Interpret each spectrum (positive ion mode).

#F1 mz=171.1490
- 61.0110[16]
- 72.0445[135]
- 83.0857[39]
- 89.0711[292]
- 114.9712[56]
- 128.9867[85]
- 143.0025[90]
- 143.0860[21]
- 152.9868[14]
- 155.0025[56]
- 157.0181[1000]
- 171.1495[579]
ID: Ion formula probably C9H19N2O+. Eluted at 10.0 min.

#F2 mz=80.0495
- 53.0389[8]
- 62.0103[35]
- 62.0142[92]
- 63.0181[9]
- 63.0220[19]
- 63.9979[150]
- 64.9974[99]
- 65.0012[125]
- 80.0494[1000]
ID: Ion formula probably C5H6N+. Eluted at 10.0 min.

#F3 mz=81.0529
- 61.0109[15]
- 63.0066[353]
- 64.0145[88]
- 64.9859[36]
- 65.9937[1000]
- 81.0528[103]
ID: Ion formula probably C5H6N+. The selected precursor is its M+1 isotope peak. Eluted at 10.0 min.

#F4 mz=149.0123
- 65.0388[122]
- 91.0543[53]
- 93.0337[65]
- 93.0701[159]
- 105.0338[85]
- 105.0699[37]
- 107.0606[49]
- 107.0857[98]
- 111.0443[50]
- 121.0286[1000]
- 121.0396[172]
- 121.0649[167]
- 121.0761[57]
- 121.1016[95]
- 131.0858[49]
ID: Formula: undetermined. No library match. Eluted at 10.1 min.

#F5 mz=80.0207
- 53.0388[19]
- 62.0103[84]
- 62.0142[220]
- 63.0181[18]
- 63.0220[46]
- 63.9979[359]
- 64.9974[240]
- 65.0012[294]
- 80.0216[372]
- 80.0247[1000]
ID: Losses from the precursor: H2O to 62.0103. Formula: undetermined. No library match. Eluted at 10.1 min.

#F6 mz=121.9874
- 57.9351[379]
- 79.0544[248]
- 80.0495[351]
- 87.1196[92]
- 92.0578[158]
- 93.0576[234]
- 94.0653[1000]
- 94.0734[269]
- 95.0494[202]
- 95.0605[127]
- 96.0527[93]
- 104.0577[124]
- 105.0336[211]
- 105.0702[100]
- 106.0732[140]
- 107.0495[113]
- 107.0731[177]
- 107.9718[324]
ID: Formula: undetermined. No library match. Eluted at 10.1 min.

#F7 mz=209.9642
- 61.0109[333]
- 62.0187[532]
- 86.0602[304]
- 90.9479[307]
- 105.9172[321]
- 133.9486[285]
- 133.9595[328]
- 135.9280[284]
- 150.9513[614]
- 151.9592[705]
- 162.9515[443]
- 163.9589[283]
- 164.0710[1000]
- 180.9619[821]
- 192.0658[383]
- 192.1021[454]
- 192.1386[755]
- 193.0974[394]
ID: Likely inorganic or metal-containing ion. Confidence 0.80. Eluted at 10.1 min.

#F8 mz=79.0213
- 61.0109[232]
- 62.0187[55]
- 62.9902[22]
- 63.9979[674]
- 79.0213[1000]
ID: [M+H]+ of C2H6OS: Dimethyl sulfoxide, C[S+](C)[O-]. Confidence 0.90. Eluted at 10.1 min.
Assigned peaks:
  61.0109 C2H5S+ loss of H2O
  79.0213 C2H7OS+ (precursor)
Chance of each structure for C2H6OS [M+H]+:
  Dimethyl sulfoxide, C[S+](C)[O-] 90%
  none of these 10%

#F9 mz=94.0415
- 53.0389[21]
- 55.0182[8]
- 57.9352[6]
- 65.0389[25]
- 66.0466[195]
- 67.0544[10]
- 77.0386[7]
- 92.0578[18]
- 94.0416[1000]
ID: Losses from the precursor: CO to 66.0466. Low-mass fragments fit 65.0389 C5H5+, 53.0389 C4H5+. Formula: undetermined. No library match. Eluted at 10.1 min.

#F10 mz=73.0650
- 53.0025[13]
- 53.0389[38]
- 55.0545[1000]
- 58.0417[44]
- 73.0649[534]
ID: Ion C4H9O+, likely [M+H]+ of C4H8O; structure open. Class: Organooxygen compounds. Confidence 0.95. Eluted at 10.1 min.
Assigned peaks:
  55.0545 C4H7+ loss of H2O
  73.0649 C4H9O+ (precursor)
Chance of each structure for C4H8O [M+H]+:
  Butanone, CCC(C)=O 47%
  2-methylpropanal, CC(C)C=O 11%
  none of these 42%

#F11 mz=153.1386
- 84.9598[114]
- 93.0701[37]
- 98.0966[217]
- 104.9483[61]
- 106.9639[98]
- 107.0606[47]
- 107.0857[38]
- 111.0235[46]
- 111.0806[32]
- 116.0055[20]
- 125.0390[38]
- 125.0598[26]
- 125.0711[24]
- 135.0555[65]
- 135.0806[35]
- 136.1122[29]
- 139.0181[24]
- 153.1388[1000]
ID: Ion formula probably C9H17N2+. Eluted at 10.2 min.

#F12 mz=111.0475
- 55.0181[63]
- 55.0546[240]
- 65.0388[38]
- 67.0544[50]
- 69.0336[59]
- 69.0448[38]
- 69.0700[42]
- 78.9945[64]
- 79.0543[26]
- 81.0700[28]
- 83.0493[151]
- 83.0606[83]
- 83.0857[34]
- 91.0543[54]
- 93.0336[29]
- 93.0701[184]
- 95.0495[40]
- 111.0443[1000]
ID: Formula: undetermined. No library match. Eluted at 10.2 min.

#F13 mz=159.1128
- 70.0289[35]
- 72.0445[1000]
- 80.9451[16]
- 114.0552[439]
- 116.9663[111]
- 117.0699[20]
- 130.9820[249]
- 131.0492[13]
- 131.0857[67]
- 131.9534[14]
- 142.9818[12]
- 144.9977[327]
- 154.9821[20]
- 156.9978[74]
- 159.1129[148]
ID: Tentatively N,N-dimethylmorpholine-4-carboxamide, CN(C)C(=O)N1CCOCC1 (C7H14N2O2, [M+H]+). Confidence 0.53. Eluted at 10.2 min.
Assigned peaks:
  72.0445 C3H6NO+ loss of C4H9NO
  114.0552 C5H8NO2+ loss of C2H7N
  159.1129 C7H15N2O2+ (precursor)
Chance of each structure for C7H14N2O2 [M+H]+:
  N,N-dimethylmorpholine-4-carboxamide, CN(C)C(=O)N1CCOCC1 53%
  none of these 47%

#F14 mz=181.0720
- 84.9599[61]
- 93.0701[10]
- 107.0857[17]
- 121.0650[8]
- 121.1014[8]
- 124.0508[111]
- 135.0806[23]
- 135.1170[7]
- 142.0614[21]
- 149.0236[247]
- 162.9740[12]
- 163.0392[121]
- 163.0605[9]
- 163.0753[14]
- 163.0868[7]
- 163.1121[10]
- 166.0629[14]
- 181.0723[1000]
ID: Ion C7H9N4O2+, likely [M+H]+ of C7H8N4O2; structure open. Eluted at 10.2 min.

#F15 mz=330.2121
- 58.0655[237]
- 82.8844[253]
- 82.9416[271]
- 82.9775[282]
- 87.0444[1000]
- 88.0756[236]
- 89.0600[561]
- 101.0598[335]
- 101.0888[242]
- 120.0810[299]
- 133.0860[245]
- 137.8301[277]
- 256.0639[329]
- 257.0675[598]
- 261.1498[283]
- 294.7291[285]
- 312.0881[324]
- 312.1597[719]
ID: Composition C13H32NO8+; not identified further. This scan alone may not settle the call. Eluted at 10.2 min.

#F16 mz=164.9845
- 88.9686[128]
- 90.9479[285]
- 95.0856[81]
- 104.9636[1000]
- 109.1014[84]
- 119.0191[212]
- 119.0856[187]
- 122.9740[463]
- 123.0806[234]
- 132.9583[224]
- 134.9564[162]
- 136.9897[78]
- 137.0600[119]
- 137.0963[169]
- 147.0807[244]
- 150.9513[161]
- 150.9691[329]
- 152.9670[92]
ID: Likely inorganic or metal-containing ion. Confidence 0.80. Eluted at 10.2 min.

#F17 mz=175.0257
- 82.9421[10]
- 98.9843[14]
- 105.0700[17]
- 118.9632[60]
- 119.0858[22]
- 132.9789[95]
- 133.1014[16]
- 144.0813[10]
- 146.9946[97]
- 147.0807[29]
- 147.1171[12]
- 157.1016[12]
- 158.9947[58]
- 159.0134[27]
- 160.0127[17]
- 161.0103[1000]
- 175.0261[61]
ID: Probably not a sample metabolite as such: calcium adduct ion, CaC3H12O4Na+. Confidence 0.62. Eluted at 10.3 min.

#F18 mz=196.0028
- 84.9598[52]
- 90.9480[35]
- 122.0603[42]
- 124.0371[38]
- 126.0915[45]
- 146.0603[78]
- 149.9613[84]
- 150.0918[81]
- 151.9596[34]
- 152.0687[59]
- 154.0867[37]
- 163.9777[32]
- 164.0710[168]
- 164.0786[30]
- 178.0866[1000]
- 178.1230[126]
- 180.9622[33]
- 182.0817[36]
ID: Probably not a sample metabolite as such: iron adduct ion, FeC4H12O5+. This scan alone may not settle the call. Confidence 0.95. Eluted at 10.3 min.

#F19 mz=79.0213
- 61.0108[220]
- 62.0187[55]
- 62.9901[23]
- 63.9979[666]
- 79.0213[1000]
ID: [M+H]+ of C2H6OS: Dimethyl sulfoxide, C[S+](C)[O-]. Confidence 0.90. Eluted at 10.3 min.
Assigned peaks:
  61.0108 C2H5S+ loss of H2O
  79.0213 C2H7OS+ (precursor)
Chance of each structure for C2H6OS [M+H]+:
  Dimethyl sulfoxide, C[S+](C)[O-] 90%
  none of these 10%

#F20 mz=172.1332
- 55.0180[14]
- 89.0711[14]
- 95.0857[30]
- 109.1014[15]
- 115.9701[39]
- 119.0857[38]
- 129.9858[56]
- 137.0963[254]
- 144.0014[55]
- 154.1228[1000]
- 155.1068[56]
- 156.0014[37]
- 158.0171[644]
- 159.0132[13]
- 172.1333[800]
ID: Likely gabapentin, NCC1(CC(=O)O)CCCCC1 (C9H17NO2, [M+H]+). Class: Carboxylic acids and derivatives. Confidence 0.81. Eluted at 10.3 min.
Assigned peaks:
  137.0963 C9H13O+ loss of H2O + NH3
  154.1228 C9H16NO+ loss of H2O
  155.1068 C9H15O2+ loss of NH3
  172.1333 C9H18NO2+ (precursor)
Chance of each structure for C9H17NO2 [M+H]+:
  gabapentin, NCC1(CC(=O)O)CCCCC1 81%
  none of these 19%

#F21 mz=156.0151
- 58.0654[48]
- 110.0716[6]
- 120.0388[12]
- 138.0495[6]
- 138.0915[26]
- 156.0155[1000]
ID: Losses from the precursor: HCl to 120.0388. Formula: undetermined. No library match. Eluted at 10.3 min.

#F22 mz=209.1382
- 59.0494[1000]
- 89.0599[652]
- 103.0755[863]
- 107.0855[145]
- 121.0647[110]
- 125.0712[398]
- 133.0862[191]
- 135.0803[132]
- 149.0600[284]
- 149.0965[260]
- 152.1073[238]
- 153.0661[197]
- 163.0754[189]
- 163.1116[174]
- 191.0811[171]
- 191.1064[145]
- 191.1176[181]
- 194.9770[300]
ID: Ion C9H21O5+, likely [M+H]+ of C9H20O5; structure open. Eluted at 10.3 min.

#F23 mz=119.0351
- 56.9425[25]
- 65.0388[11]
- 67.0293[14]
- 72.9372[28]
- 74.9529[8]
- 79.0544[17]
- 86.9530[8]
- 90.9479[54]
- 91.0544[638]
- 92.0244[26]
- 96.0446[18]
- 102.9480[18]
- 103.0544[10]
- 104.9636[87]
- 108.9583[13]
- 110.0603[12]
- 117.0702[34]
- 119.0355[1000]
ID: Ion formula probably C5H3N4+. This spectrum alone may not be enough to confirm it. Eluted at 10.3 min.

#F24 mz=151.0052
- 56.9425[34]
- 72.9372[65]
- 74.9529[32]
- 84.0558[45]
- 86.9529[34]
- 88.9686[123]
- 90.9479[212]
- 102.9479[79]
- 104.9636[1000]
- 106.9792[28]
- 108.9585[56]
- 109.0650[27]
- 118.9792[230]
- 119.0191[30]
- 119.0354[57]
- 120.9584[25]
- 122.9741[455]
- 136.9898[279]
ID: Likely inorganic or metal-containing ion. Confidence 0.80. Eluted at 10.3 min.

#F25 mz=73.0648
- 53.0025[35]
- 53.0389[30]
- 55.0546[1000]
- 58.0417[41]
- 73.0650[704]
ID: Ion C4H9O+, likely [M+H]+ of C4H8O; structure open. Class: Organooxygen compounds. Confidence 0.95. Eluted at 10.4 min.
Assigned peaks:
  55.0546 C4H7+ loss of H2O
  73.0650 C4H9O+ (precursor)
Chance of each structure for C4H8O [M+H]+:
  Butanone, CCC(C)=O 47%
  2-methylpropanal, CC(C)C=O 11%
  none of these 42%

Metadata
Instrument: Q Exactive HF
Extract: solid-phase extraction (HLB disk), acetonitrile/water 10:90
Method: LC-HRMS Q Exactive HF, positive mode
Setting: river, Luxembourg monitoring
Material: river surface water
Study: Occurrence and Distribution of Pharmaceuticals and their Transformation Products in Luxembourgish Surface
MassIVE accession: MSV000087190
